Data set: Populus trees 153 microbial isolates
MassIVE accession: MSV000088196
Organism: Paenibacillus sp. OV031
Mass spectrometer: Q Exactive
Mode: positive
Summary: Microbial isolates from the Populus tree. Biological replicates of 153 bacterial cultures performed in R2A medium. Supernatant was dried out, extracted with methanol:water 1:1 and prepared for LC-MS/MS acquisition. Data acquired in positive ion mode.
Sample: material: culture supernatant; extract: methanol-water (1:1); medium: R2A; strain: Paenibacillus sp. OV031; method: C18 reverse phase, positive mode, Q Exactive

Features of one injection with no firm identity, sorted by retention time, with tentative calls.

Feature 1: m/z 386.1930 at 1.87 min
**VERY STRONG (> 50 %)** 225.1235 [C11H17N2O3+] / 243.1341 [C11H19N2O4+]
**STRONG (20–50 %)** 129.1023 / 212.0919 [C10H14NO4+] / 324.1920 [C16H26N3O4+ (CH2O3 lost)] / 342.2026 [C16H28N3O5+ (CO2 lost)]
**MEDIUM (5–20 %)** 130.0863 [C6H12NO2+] / 180.1020 [C10H14NO2+] / 183.1494 [C10H19N2O+] / 368.1819 [C17H26N3O6+ (H2O lost)]
-> C17H28N3O7+; most likely C17H27N3O7 as [M+H]+. No structure assigned.

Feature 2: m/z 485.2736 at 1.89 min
**VERY STRONG (> 50 %)** 371.2405 [C16H31N6O4+]
**STRONG (20–50 %)** 175.1191 [C6H15N4O2+] / 485.2722 [C21H37N6O7+ precursor]
**MEDIUM (5–20 %)** 116.0707 [C5H10NO2+] / 129.1023 / 212.0919 [C10H14NO4+] / 372.2438
**WEAK (≤ 5 %)** 225.1236 [C11H17N2O3+] / 311.1601 [C15H23N2O5+] / 441.2461 [C19H33N6O6+ (C2H4O lost)]
-> Ion formula probably C21H37N6O7+.

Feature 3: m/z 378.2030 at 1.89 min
**VERY STRONG (> 50 %)** 215.1392 [C10H19N2O3+]
**STRONG (20–50 %)** 233.1286 [C13H17N2O2+]
**MEDIUM (5–20 %)** 136.0757 [C8H10NO+] / 216.1428 / 257.1497 [C12H21N2O4+] / 261.1235 [C14H17N2O3+] / 341.1709 / 378.2025 [C19H28N3O5+ precursor]
**WEAK (≤ 5 %)** 112.0757 [C6H10NO+] / 279.1341
-> [M+H]+ of C19H27N3O5; probably Tyr-Pro-Val, CC(C)C(NC(=O)C1CCCN1C(=O)C(N)Cc1ccc(O)cc1)C(=O)O or a near isomer. Likely class: Carboxylic acids and derivatives.
Ranked candidates for C19H27N3O5 [M+H]+: 0.73 Tyr-Pro-Val, CC(C)C(NC(=O)C1CCCN1C(=O)C(N)Cc1ccc(O)cc1)C(=O)O; 0.27 something else

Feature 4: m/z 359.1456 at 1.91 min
**VERY STRONG (> 50 %)** 226.1076 [C11H16NO4+]
**STRONG (20–50 %)** 164.1072 [C10H14NO+] / 182.1177 [C10H16NO2+] / 208.0970 [C11H14NO3+] / 212.0919 [C10H14NO4+]
**MEDIUM (5–20 %)** 106.0500 [C3H8NO3+] / 129.1023 / 173.1287 [C8H17N2O2+] / 180.1021 [C10H14NO2+] / 199.1078 [C9H15N2O3+]
-> Ion formula probably C15H23N2O8+. A better scan would help confirm this.

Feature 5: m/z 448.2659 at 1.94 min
**VERY STRONG (> 50 %)** 448.2660 [C20H38N3O8+ precursor]
**STRONG (20–50 %)** 129.1024 / 130.0864 [C6H12NO2+] / 147.1130 [C6H15N2O2+] / 189.0759 [C8H13O5+] / 256.1546 [C13H22NO4+]
**MEDIUM (5–20 %)** 116.0708 [C5H10NO2+] / 225.1237 [C11H17N2O3+] / 356.2186 [C17H30N3O5+ (C3H8O3 lost)] / 430.2548 [C20H36N3O7+ (H2O lost)]
-> Ion formula probably C20H38N3O8+.

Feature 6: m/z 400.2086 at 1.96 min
**VERY STRONG (> 50 %)** 129.1023 / 241.1549 [C12H21N2O3+]
**STRONG (20–50 %)** 136.0758 [C8H10NO+] / 180.1020 [C10H14NO2+] / 195.1494 [C11H19N2O+] / 206.1024 [C8H16NO5+] / 224.0924 [C11H14NO4+] / 225.1235 [C11H17N2O3+] / 229.1550 [C11H21N2O3+] / 279.1342 [C14H19N2O4+]
-> Ion formula probably C18H30N3O7+. This spectrum alone may not be enough to confirm it.

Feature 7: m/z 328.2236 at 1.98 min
**VERY STRONG (> 50 %)** 183.1493 [C10H19N2O+] / 229.1548 [C11H21N2O3+ (C5H9NO lost)]
**STRONG (20–50 %)** 211.1442 [C11H19N2O2+]
**MEDIUM (5–20 %)** 169.1336 [C9H17N2O+] / 184.1526 / 197.1285 [C10H17N2O2+] / 231.1704 [C11H23N2O3+ (C5H7NO lost)] / 328.2233 [C16H30N3O4+ precursor]
**WEAK (≤ 5 %)** 116.0706 [C5H10NO2+] / 230.1584
-> C16H30N3O4+; most likely C16H29N3O4 as [M+H]+. No structure assigned. Likely class: Carboxylic acids and derivatives.
Ranked candidates for C16H29N3O4 [M+H]+: 0.19 Diprotin B, CC(C)CC(NC(=O)C1CCCN1C(=O)C(N)C(C)C)C(=O)O; 0.09 CCC(C)C(NC(=O)C1CCCN1C(=O)C(N)C(C)C)C(=O)O; 0.72 something else

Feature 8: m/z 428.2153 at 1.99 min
**VERY STRONG (> 50 %)** 227.1395 [C11H19N2O3+] / 271.1403 / 384.2246 [C20H31N3NaO3+ (CO2 lost)]
**STRONG (20–50 %)** 325.1761 [C16H25N2O5+]
**MEDIUM (5–20 %)** 129.1023 / 181.1337 [C10H17N2O+] / 227.1505 / 253.1298 / 366.2139 / 367.1981 [C20H28N2NaO3+ (CH3NO2 lost)]
-> Ion formula probably C21H31N3NaO5+. This ion alone may not settle the call.

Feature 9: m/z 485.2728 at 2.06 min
**VERY STRONG (> 50 %)** 371.2406 [C16H31N6O4+]
**STRONG (20–50 %)** 175.1191 [C6H15N4O2+] / 485.2723 [C21H37N6O7+ precursor]
**MEDIUM (5–20 %)** 129.1023 / 212.0919 [C10H14NO4+] / 372.2439 / 463.2705
**WEAK (≤ 5 %)** 110.0714 / 116.0707 / 354.2140 [C16H28N5O4+]
-> Ion formula probably C21H37N6O7+.

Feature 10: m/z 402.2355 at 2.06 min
**VERY STRONG (> 50 %)** 288.2033 [C12H26N5O3+] / 289.1509 [C11H21N4O5+] / 402.2352 [C17H32N5O6+ precursor]
**STRONG (20–50 %)** 175.1191 [C6H15N4O2+]
**MEDIUM (5–20 %)** 129.1023 / 271.1403 [C11H19N4O4+] / 271.1762 [C12H23N4O3+] / 289.2068
**WEAK (≤ 5 %)** 171.1130 / 290.1547
-> Ion formula probably C17H32N5O6+.

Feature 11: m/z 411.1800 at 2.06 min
**VERY STRONG (> 50 %)** 114.0915 [C6H12NO+] / 291.1376 [C12H23N2O4S+]
**STRONG (20–50 %)** 129.1023 / 150.0585 [C5H12NO2S+] / 249.1270 [C10H21N2O3S+] / 327.1378 [C15H23N2O4S+ (CH8O4 lost)]
**MEDIUM (5–20 %)** 110.0714 / 120.0809 / 192.0691 [C7H14NO3S+] / 245.1321 [C11H21N2O2S+]
-> C16H31N2O8S+; most likely C16H30N2O8S as [M+H]+. No structure assigned.

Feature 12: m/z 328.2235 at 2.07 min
**VERY STRONG (> 50 %)** 229.1549 [C11H21N2O3+ (C5H9NO lost)]
**MEDIUM (5–20 %)** 169.1337 [C9H17N2O+] / 183.1493 [C10H19N2O+] / 197.1286 [C10H17N2O2+] / 230.1584 / 328.2233 [C16H30N3O4+ precursor]
**WEAK (≤ 5 %)** 116.0706 / 120.0808 / 185.1649 / 211.1442
-> [M+H]+ of C16H29N3O4; a weak lead is Diprotin B, CC(C)CC(NC(=O)C1CCCN1C(=O)C(N)C(C)C)C(=O)O or something close to it. Likely class: Carboxylic acids and derivatives.
Ranked candidates for C16H29N3O4 [M+H]+: 0.40 Diprotin B, CC(C)CC(NC(=O)C1CCCN1C(=O)C(N)C(C)C)C(=O)O; 0.31 CCC(C)C(NC(=O)C1CCCN1C(=O)C(N)C(C)C)C(=O)O; 0.29 something else

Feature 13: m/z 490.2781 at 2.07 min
**VERY STRONG (> 50 %)** 245.1863 [C12H25N2O3+]
**STRONG (20–50 %)** 406.2341 [C21H32N3O5+ (CH8O4 lost)]
**MEDIUM (5–20 %)** 129.1024 / 132.1020 [C6H14NO2+] / 199.1806 [C11H23N2O+] / 217.1339 [C13H17N2O+] / 245.1136 [C10H17N2O5+] / 246.1899 / 436.2446 [C22H34N3O6+ (3 H2O lost)] / 454.2554 [C22H36N3O7+ (2 H2O lost)]
-> Ion formula probably C22H40N3O9+. A better scan would help confirm this.

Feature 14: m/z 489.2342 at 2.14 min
**VERY STRONG (> 50 %)** 245.1134 [C10H17N2O5+]
**STRONG (20–50 %)** 217.1338 [C13H17N2O+] / 406.2340 [C21H32N3O5+ (C3HNO2 lost)]
**MEDIUM (5–20 %)** 120.0808 / 129.1023 / 245.1282 [C14H17N2O2+] / 246.1168 / 342.1662 [C15H24N3O6+] / 436.2445 / 454.2553
-> Ion formula probably C24H33N4O7+.

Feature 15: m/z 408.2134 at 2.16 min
**VERY STRONG (> 50 %)** 120.0808 / 233.1650 [C14H21N2O+] / 323.1968 [C17H27N2O4+ (C3H3NO2 lost)]
**STRONG (20–50 %)** 324.2002
**MEDIUM (5–20 %)** 148.0605 [C5H10NO4+] / 210.1126 [C11H16NO3+] / 234.1686 / 261.1447 [C11H21N2O5+] / 261.1599 [C15H21N2O2+] / 353.2074 [C18H29N2O5+ (C2HNO lost)]
-> [M+H]+ of C20H29N3O6; a weak lead is Phe-Leu-Glu, CC(C)CC(NC(=O)C(N)Cc1ccccc1)C(=O)NC(CCC(=O)O)C(=O)O or something close to it. Likely class: Polypeptides.
Ranked candidates for C20H29N3O6 [M+H]+: 0.15 Phe-Leu-Glu, CC(C)CC(NC(=O)C(N)Cc1ccccc1)C(=O)NC(CCC(=O)O)C(=O)O; 0.11 Phe-Ile-Glu, CCC(C)C(NC(=O)C(N)Cc1ccccc1)C(=O)NC(CCC(=O)O)C(=O)O; 0.03 Ile-Phe-Glu, CCC(C)C(N)C(=O)NC(Cc1ccccc1)C(=O)NC(CCC(=O)O)C(=O)O; 0.71 something else
